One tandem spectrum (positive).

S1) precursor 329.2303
+++ [33-100%]: [283.1890 [C16H27O4+]	181.0850	135.0798 [C9H11O+]]
++ [8-33%]: [265.1784 [C16H25O3+]	237.1837 [C15H25O2+]	209.1889 [C14H25O+]	153.0901 [C9H13O2+]	139.0747 [C8H11O2+]	111.0435 [C6H7O2+]	109.1006 [C8H13+]	95.0850 [C7H11+]	93.0694 [C7H9+]	81.0695 [C6H9+]]
+ [0-8%]: [255.1572 [C14H23O4+]	247.1679 [C16H23O2+]	199.0953 [C10H15O4+]	135.1159 [C10H15+]	123.1162 [C9H15+]	121.1004 [C9H13+]	119.0849 [C9H11+]	107.0849 [C8H11+]	67.0540 [C5H7+]]
ID: Ion C18H33O5+, likely [M+H]+ of C18H32O5; structure open. tR 604 s.

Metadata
Listed for the study as a whole: environmental samples, Synechococcus
Acquired on: Q Exactive Plus
Study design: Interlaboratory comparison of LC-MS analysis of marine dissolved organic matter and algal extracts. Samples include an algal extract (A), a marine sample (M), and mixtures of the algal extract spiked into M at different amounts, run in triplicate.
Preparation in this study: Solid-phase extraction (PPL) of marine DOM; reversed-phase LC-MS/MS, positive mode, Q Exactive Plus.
Method: positive mode MS2, Q Exactive Plus
Material: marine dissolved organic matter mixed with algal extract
Title: DOM Inter-Laboratory-LCMS-2021-Lab030
